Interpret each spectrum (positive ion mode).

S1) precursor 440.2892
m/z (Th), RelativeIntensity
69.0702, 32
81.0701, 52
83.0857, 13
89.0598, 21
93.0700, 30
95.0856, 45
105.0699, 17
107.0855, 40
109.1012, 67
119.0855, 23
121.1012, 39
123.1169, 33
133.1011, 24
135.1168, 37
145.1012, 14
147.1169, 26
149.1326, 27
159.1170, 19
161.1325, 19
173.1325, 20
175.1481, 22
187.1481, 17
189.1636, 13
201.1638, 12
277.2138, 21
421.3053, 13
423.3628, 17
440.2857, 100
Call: Fragments with one fitting formula: 173.1325 C13H17+, 161.1325 C12H17+, 159.1170 C12H15+, 149.1326 C11H17+, 147.1169 C11H15+, 145.1012 C11H13+, 135.1168 C10H15+, 133.1011 C10H13+, 123.1169 C9H15+, 121.1012 C9H13+, 119.0855 C9H11+, 109.1012 C8H13+, 107.0855 C8H11+, 105.0699 C8H9+, 95.0856 C7H11+, 93.0700 C7H9+, 89.0598 C4H9O2+, 83.0857 C6H11+, 81.0701 C6H9+, 69.0702 C5H9+. Possible markers: 89.0598 (polyethylene glycol unit). No formula scored well. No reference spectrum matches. It comes off at 5.6 min.

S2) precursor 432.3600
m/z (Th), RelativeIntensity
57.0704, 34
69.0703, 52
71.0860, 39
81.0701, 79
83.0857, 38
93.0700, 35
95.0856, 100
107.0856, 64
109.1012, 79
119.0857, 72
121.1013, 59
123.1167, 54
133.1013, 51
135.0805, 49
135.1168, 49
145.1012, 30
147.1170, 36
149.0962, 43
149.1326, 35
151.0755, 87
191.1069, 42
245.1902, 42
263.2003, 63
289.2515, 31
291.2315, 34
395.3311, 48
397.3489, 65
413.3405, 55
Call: Fragments with one fitting formula: 149.1326 C11H17+, 147.1170 C11H15+, 145.1012 C11H13+, 135.1168 C10H15+, 133.1013 C10H13+, 123.1167 C9H15+, 121.1013 C9H13+, 119.0857 C9H11+, 109.1012 C8H13+, 107.0856 C8H11+, 95.0856 C7H11+, 93.0700 C7H9+, 83.0857 C6H11+, 81.0701 C6H9+, 71.0860 C5H11+, 69.0703 C5H9+, 57.0704 C4H9+. No formula scored well. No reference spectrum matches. It comes off at 5.6 min.

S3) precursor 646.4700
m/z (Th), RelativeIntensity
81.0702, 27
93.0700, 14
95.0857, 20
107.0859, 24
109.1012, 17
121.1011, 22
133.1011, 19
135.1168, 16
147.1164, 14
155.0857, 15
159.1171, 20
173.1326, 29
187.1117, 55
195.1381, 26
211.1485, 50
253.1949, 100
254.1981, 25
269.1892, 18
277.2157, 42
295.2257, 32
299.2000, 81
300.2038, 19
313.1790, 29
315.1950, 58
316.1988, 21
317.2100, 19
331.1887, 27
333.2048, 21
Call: Fragments with one fitting formula: 173.1326 C13H17+, 159.1171 C12H15+, 155.0857 C12H11+, 147.1164 C11H15+, 135.1168 C10H15+, 133.1011 C10H13+, 121.1011 C9H13+, 109.1012 C8H13+, 107.0859 C8H11+, 95.0857 C7H11+, 93.0700 C7H9+, 81.0702 C6H9+. Ranked ion formulas (unconfirmed): C38H64NO7+ 0.34. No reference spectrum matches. It comes off at 5.6 min.

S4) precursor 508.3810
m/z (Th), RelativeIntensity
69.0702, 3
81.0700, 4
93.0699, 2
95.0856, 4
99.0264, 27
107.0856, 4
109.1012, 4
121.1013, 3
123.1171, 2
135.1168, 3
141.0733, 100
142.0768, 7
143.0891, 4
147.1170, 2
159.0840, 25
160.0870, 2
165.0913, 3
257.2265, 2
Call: Ranked ion formulas (unconfirmed): C30H54NO3S+ 0.33. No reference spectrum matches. It comes off at 5.6 min.

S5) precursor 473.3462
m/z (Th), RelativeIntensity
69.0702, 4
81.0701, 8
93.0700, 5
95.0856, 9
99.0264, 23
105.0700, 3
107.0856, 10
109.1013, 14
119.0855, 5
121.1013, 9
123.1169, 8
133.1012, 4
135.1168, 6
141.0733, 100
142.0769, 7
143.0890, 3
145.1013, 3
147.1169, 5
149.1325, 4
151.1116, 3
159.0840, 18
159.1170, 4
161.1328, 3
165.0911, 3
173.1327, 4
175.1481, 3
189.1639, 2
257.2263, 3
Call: Fragments with one fitting formula: 135.1168 C10H15+, 123.1169 C9H15+, 121.1013 C9H13+, 109.1013 C8H13+, 107.0856 C8H11+, 95.0856 C7H11+, 93.0700 C7H9+, 81.0701 C6H9+. No formula scored well. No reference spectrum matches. It comes off at 5.6 min.

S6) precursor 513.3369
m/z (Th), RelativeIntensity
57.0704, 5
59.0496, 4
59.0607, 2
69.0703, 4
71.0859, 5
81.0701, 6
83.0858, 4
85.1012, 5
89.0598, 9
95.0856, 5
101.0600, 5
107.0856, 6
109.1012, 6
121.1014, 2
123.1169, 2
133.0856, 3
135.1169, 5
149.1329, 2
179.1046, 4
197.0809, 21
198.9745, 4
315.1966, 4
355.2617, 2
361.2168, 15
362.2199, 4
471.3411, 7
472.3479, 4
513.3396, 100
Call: Fragments with one fitting formula: 149.1329 C11H17+, 135.1169 C10H15+, 123.1169 C9H15+, 121.1014 C9H13+, 109.1012 C8H13+, 107.0856 C8H11+, 95.0856 C7H11+, 89.0598 C4H9O2+, 85.1012 C6H13+, 83.0858 C6H11+, 81.0701 C6H9+, 71.0859 C5H11+, 69.0703 C5H9+, 59.0607 C2H7N2+, 59.0496 C3H7O+, 57.0704 C4H9+. Possible markers: 89.0598 (polyethylene glycol unit). No formula scored well. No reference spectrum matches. It comes off at 5.6 min.

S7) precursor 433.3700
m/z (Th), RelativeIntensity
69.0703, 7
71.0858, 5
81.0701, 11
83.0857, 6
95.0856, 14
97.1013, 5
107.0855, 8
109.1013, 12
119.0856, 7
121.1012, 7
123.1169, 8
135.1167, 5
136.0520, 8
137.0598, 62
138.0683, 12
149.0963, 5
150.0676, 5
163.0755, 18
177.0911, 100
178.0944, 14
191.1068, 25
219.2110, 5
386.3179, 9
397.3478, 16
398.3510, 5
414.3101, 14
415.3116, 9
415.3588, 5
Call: Tentative composition C28H49O3+. A better scan would help confirm this. Estimated probability 0.81. It comes off at 5.6 min.
Peak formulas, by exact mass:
  69.0703 C5H9+
  71.0858 C5H11+
  81.0701 C6H9+
  83.0857 C6H11+
  95.0856 C7H11+
  97.1013 C7H13+
  107.0855 C8H11+
  109.1013 C8H13+
  119.0856 C9H11+
  121.1012 C9H13+
  123.1169 C9H15+
  135.1167 C10H15+
  137.0598 C8H9O2+
  138.0683 C8H10O2+•
  149.0963 C10H13O+
  163.0755 C10H11O2+
  177.0911 C11H13O2+
  191.1068 C12H15O2+
  219.2110 C16H27+
  397.3478 C28H45O+
  415.3588 C28H47O2+

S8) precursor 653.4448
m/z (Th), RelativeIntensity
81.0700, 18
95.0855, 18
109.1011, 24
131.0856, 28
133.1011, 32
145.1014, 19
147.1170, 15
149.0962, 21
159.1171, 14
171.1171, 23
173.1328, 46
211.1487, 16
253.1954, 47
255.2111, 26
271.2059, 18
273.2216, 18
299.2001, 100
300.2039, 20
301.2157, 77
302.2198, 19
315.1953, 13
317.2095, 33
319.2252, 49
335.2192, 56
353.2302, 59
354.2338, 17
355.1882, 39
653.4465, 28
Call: Fragments with one fitting formula: 173.1328 C13H17+, 171.1171 C13H15+, 159.1171 C12H15+, 147.1170 C11H15+, 145.1014 C11H13+, 133.1011 C10H13+, 131.0856 C10H11+, 109.1011 C8H13+, 95.0855 C7H11+, 81.0700 C6H9+. No formula scored well. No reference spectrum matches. It comes off at 5.6 min.

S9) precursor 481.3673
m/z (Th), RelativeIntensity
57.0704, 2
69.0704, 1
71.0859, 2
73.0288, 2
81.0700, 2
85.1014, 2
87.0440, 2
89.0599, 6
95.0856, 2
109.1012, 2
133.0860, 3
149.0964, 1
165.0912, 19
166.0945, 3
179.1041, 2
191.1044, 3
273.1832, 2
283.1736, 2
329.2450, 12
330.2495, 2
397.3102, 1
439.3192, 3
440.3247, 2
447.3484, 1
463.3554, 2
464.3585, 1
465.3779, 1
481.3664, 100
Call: Likely formula C30H50O3 ([M+Na]+, ion C30H50NaO3+). Estimated probability 0.71. It comes off at 5.6 min.
Peak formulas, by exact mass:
  57.0704 C4H9+
  69.0704 C5H9+
  71.0859 C5H11+
  73.0288 C3H5O2+
  81.0700 C6H9+
  85.1014 C6H13+
  87.0440 C4H7O2+
  95.0856 C7H11+
  109.1012 C8H13+
  149.0964 C10H13O+
  165.0912 C10H13O2+
  179.1041 C9H16NaO2+
  191.1044 C10H16NaO2+
  329.2450 C20H34NaO2+
  439.3192 C27H44NaO3+
  463.3554 C30H48NaO2+
  481.3664 precursor

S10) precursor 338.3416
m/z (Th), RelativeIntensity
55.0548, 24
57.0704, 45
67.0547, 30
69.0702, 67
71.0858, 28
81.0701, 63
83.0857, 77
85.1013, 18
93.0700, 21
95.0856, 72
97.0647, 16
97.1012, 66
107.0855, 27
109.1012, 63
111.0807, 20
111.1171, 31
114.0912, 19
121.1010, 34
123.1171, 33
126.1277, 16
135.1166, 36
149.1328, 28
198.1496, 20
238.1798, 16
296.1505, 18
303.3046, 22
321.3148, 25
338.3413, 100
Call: Likely formula C22H43NO ([M+H]+, ion C22H44NO+). Likely class: Fatty Acyls. Estimated probability 0.92. It comes off at 5.6 min.
Peak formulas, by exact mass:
  55.0548 C4H7+
  57.0704 C4H9+
  67.0547 C5H7+
  69.0702 C5H9+
  71.0858 C5H11+
  81.0701 C6H9+
  83.0857 C6H11+
  85.1013 C6H13+
  93.0700 C7H9+
  95.0856 C7H11+
  97.0647 C6H9O+
  97.1012 C7H13+
  107.0855 C8H11+
  109.1012 C8H13+
  111.0807 C7H11O+
  111.1171 C8H15+
  114.0912 C6H12NO+
  121.1010 C9H13+
  123.1171 C9H15+
  126.1277 C8H16N+
  135.1166 C10H15+
  149.1328 C11H17+
  303.3046 C22H39+
  321.3148 C22H41O+
  338.3413 precursor

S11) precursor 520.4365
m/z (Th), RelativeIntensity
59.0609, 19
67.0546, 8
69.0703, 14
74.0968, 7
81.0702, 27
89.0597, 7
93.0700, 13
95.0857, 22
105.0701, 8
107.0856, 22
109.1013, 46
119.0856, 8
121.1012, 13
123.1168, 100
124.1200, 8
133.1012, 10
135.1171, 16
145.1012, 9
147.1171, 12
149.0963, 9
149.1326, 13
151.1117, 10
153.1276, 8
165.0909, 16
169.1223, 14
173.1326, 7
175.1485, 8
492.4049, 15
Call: Likely formula C32H54O4 ([M+NH4]+, ion C32H58NO4+). Estimated probability 0.74. It comes off at 5.6 min.
Peak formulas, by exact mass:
  67.0546 C5H7+
  69.0703 C5H9+
  81.0702 C6H9+
  93.0700 C7H9+
  95.0857 C7H11+
  105.0701 C8H9+
  107.0856 C8H11+
  109.1013 C8H13+
  119.0856 C9H11+
  121.1012 C9H13+
  123.1168 C9H15+
  133.1012 C10H13+
  135.1171 C10H15+
  145.1012 C11H13+
  147.1171 C11H15+
  149.0963 C10H13O+
  149.1326 C11H17+
  151.1117 C10H15O+
  153.1276 C10H17O+
  165.0909 C10H13O2+
  169.1223 C10H17O2+
  173.1326 C13H17+
  175.1485 C13H19+
  492.4049 C30H54NO4+

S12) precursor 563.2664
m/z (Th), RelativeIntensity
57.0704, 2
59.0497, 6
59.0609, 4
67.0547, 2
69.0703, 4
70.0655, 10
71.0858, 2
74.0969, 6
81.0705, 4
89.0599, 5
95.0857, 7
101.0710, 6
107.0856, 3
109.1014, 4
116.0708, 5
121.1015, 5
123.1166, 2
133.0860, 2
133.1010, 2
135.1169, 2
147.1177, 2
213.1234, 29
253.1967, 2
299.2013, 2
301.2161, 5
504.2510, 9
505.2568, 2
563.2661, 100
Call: Fragments with one fitting formula: 147.1177 C11H15+, 135.1169 C10H15+, 133.1010 C10H13+, 123.1166 C9H15+, 121.1015 C9H13+, 116.0708 C5H10NO2+, 109.1014 C8H13+, 107.0856 C8H11+, 101.0710 C4H9N2O+, 95.0857 C7H11+, 89.0599 C4H9O2+, 81.0705 C6H9+, 74.0969 C4H12N+, 71.0858 C5H11+, 70.0655 C4H8N+, 69.0703 C5H9+, 67.0547 C5H7+, 59.0609 C2H7N2+, 59.0497 C3H7O+, 57.0704 C4H9+. Possible markers: 89.0599 (polyethylene glycol unit), 70.0655 (proline immonium). No formula scored well. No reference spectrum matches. It comes off at 5.6 min.

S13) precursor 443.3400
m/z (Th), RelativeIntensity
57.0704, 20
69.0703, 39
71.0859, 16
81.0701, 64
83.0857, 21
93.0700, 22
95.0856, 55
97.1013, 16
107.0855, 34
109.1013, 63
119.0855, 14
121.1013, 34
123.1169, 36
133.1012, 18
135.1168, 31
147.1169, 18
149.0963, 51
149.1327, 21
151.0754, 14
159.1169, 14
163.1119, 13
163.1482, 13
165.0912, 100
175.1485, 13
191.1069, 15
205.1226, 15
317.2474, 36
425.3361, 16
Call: Fragments with one fitting formula: 163.1482 C12H19+, 159.1169 C12H15+, 149.1327 C11H17+, 147.1169 C11H15+, 135.1168 C10H15+, 133.1012 C10H13+, 123.1169 C9H15+, 121.1013 C9H13+, 119.0855 C9H11+, 109.1013 C8H13+, 107.0855 C8H11+, 97.1013 C7H13+, 95.0856 C7H11+, 93.0700 C7H9+, 83.0857 C6H11+, 81.0701 C6H9+, 71.0859 C5H11+, 69.0703 C5H9+, 57.0704 C4H9+. No formula scored well. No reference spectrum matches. It comes off at 5.6 min.

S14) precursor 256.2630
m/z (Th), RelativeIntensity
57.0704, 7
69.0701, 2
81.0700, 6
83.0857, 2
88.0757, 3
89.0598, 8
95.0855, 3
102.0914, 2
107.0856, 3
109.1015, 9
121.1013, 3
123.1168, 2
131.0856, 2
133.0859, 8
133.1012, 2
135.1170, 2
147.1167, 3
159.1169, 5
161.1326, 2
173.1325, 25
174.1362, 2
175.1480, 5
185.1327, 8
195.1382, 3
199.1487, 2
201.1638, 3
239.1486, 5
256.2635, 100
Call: Tentative composition C16H34NO+. It comes off at 5.7 min.

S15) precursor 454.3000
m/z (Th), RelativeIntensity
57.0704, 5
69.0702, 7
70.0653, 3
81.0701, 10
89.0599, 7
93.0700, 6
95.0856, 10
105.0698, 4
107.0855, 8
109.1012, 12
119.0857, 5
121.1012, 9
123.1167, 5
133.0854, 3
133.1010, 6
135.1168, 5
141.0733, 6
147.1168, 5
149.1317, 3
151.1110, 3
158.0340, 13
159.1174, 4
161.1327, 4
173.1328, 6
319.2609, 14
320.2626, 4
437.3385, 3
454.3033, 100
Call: Fragments with one fitting formula: 173.1328 C13H17+, 161.1327 C12H17+, 159.1174 C12H15+, 147.1168 C11H15+, 135.1168 C10H15+, 133.1010 C10H13+, 123.1167 C9H15+, 121.1012 C9H13+, 119.0857 C9H11+, 109.1012 C8H13+, 107.0855 C8H11+, 105.0698 C8H9+, 95.0856 C7H11+, 93.0700 C7H9+, 89.0599 C4H9O2+, 81.0701 C6H9+, 70.0653 C4H8N+, 69.0702 C5H9+, 57.0704 C4H9+. Possible markers: 89.0599 (polyethylene glycol unit), 70.0653 (proline immonium). No formula scored well. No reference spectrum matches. It comes off at 5.7 min.

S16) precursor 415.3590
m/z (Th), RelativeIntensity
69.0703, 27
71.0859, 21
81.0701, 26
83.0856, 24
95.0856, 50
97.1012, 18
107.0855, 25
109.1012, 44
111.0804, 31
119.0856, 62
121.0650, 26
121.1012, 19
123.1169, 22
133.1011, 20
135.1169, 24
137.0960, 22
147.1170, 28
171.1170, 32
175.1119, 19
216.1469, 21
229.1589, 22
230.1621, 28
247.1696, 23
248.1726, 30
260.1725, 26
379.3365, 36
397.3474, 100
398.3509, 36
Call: Likely formula C28H46O2 ([M+H]+, ion C28H47O2+). Estimated probability 0.83. It comes off at 5.7 min.
Peak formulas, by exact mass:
  69.0703 C5H9+
  71.0859 C5H11+
  81.0701 C6H9+
  83.0856 C6H11+
  95.0856 C7H11+
  97.1012 C7H13+
  107.0855 C8H11+
  109.1012 C8H13+
  111.0804 C7H11O+
  119.0856 C9H11+
  121.0650 C8H9O+
  121.1012 C9H13+
  123.1169 C9H15+
  133.1011 C10H13+
  135.1169 C10H15+
  137.0960 C9H13O+
  147.1170 C11H15+
  171.1170 C13H15+
  175.1119 C12H15O+
  229.1589 C16H21O+
  247.1696 C16H23O2+
  379.3365 C28H43+
  397.3474 C28H45O+

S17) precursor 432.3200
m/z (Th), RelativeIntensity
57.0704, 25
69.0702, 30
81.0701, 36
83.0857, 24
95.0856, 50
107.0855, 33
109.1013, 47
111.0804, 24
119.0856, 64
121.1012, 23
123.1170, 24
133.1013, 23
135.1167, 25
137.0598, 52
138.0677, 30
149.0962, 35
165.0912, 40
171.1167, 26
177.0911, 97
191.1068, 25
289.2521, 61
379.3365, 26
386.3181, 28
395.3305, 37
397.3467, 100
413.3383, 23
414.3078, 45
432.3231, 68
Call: Neutral losses: H2O to 414.3078. Fragments with one fitting formula: 171.1167 C13H15+, 135.1167 C10H15+, 133.1013 C10H13+, 123.1170 C9H15+, 121.1012 C9H13+, 119.0856 C9H11+, 109.1013 C8H13+, 107.0855 C8H11+, 95.0856 C7H11+, 83.0857 C6H11+, 81.0701 C6H9+, 69.0702 C5H9+, 57.0704 C4H9+. No formula scored well. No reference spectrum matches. It comes off at 5.7 min.

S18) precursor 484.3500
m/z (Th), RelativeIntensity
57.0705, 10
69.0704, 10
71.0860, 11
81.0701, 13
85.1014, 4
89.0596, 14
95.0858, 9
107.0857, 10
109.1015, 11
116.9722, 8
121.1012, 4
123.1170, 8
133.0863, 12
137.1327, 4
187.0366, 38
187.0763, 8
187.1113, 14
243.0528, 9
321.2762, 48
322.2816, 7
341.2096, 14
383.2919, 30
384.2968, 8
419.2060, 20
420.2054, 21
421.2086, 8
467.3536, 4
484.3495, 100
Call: Fragments with one fitting formula: 137.1327 C10H17+, 123.1170 C9H15+, 121.1012 C9H13+, 109.1015 C8H13+, 107.0857 C8H11+, 95.0858 C7H11+, 89.0596 C4H9O2+, 85.1014 C6H13+, 81.0701 C6H9+, 71.0860 C5H11+, 69.0704 C5H9+, 57.0705 C4H9+. Possible markers: 89.0596 (polyethylene glycol unit). No formula scored well. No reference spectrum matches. It comes off at 5.7 min.

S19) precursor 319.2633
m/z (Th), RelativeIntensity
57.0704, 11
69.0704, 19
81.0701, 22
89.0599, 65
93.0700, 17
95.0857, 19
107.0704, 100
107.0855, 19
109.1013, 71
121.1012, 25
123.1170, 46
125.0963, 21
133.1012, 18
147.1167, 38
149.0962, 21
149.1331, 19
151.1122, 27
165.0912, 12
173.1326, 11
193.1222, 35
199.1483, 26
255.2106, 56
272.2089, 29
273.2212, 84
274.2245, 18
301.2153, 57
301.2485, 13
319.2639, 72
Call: Likely formula C21H34O2 ([M+H]+, ion C21H35O2+). Estimated probability 0.76. It comes off at 5.7 min.
Peak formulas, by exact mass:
  57.0704 C4H9+
  69.0704 C5H9+
  81.0701 C6H9+
  93.0700 C7H9+
  95.0857 C7H11+
  107.0855 C8H11+
  109.1013 C8H13+
  121.1012 C9H13+
  123.1170 C9H15+
  125.0963 C8H13O+
  133.1012 C10H13+
  147.1167 C11H15+
  149.0962 C10H13O+
  149.1331 C11H17+
  151.1122 C10H15O+
  165.0912 C10H13O2+
  173.1326 C13H17+
  193.1222 C12H17O2+
  255.2106 C19H27+
  273.2212 C19H29O+
  319.2639 precursor

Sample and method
Species: Rattus norvegicus
MS platform: Q Exactive
Material: feces
Study: ONR RatStudy
